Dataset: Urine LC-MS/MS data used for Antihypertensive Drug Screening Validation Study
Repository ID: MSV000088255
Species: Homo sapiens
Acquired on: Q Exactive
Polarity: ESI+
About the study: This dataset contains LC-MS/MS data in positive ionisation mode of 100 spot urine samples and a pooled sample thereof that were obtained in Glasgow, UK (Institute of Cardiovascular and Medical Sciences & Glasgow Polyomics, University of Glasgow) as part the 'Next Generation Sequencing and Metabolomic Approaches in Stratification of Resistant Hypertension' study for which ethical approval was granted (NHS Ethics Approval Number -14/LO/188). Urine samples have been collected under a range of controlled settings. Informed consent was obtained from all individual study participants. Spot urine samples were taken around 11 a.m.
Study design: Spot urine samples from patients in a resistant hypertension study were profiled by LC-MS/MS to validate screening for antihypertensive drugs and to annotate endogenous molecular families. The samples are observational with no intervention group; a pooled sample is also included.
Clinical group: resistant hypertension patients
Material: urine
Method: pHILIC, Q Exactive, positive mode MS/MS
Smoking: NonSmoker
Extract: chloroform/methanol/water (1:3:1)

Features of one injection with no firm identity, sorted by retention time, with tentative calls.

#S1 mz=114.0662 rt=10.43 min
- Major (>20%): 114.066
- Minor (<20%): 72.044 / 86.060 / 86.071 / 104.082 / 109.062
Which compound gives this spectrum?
By mass alone: 86.071 C3H8N3+, 86.060 C4H8NO+, 72.044 C3H6NO+. Formula: undetermined. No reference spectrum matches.

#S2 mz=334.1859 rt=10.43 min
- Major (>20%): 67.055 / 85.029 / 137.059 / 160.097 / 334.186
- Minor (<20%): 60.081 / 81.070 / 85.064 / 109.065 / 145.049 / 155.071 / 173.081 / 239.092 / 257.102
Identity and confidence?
By mass alone: 160.097 C7H14NO3+, 109.065 C7H9O+, 85.064 C5H9O+, 85.029 C4H5O2+, 81.070 C6H9+, 67.055 C5H7+, 60.081 C3H10N+. Possible markers: 85.029 (the acylcarnitine marker). Formula: undetermined. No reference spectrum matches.

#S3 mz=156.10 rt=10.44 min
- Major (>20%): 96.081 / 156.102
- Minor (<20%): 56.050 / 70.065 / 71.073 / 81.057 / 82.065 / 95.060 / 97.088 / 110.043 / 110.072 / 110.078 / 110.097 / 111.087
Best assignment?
By mass alone: 82.065 C5H8N+, 70.065 C4H8N+. Formula: undetermined. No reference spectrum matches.

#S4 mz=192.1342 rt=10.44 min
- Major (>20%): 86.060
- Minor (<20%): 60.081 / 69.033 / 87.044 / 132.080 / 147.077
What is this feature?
By mass alone: 147.077 C5H11N2O3+, 86.060 C4H8NO+, 69.033 C4H5O+. Formula: undetermined. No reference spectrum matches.

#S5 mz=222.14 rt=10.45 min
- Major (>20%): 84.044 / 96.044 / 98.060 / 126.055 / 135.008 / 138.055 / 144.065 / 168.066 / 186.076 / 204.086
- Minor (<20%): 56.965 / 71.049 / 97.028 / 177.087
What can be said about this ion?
Formula: undetermined. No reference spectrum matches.

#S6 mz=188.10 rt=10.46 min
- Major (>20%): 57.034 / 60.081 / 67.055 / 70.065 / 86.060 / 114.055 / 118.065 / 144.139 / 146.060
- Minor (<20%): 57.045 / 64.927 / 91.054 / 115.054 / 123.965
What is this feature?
By mass alone: 60.081 C3H10N+. Formula: undetermined. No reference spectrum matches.

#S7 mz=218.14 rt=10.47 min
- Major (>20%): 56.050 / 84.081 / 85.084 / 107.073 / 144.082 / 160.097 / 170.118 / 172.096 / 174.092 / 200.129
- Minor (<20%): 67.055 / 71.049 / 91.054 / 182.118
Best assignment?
By mass alone: 172.096 C8H14NO3+, 170.118 C9H16NO2+, 160.097 C7H14NO3+, 84.081 C5H10N+, 71.049 C4H7O+, 67.055 C5H7+, 56.050 C3H6N+. Possible markers: 84.081 (lysine or pipecolate immonium). Formula: undetermined. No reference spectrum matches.

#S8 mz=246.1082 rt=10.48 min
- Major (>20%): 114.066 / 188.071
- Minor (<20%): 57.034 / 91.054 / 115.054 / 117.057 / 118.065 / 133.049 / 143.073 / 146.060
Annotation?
By mass alone: 118.065 C8H8N+, 114.066 C4H8N3O+. Formula: undetermined. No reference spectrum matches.

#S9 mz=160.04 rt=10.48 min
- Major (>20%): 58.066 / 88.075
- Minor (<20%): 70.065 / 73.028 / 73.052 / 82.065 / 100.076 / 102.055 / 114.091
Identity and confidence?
By mass alone: 82.065 C5H8N+. Formula: undetermined. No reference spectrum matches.

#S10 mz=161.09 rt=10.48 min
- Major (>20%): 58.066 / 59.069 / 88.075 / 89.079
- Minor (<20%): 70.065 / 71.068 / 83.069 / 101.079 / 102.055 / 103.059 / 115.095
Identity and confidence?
By mass alone: 102.055 C4H8NO2+, 88.075 C4H10NO+, 70.065 C4H8N+. Formula: undetermined. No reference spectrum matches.

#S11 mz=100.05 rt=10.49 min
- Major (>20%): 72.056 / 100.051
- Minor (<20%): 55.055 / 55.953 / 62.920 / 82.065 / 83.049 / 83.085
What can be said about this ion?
By mass alone: 83.049 C5H7O+, 72.056 C2H6N3+. Formula: undetermined. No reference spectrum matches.

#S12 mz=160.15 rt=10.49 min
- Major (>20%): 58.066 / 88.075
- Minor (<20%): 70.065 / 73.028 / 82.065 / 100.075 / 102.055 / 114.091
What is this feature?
Formula: undetermined. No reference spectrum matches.

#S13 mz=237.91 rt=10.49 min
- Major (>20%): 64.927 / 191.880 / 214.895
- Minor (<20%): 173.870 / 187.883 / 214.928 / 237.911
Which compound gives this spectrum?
Likely inorganic or metal-containing ion.

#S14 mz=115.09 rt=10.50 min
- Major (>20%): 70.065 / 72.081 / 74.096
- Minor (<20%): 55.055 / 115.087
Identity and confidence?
Formula: undetermined. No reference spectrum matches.

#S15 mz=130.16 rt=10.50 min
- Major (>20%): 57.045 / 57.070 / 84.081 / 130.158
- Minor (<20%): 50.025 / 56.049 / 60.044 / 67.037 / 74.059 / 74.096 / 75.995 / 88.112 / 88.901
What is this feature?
By mass alone: 88.112 C5H14N+, 74.096 C4H12N+, 57.070 C4H9+. Formula: undetermined. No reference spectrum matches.
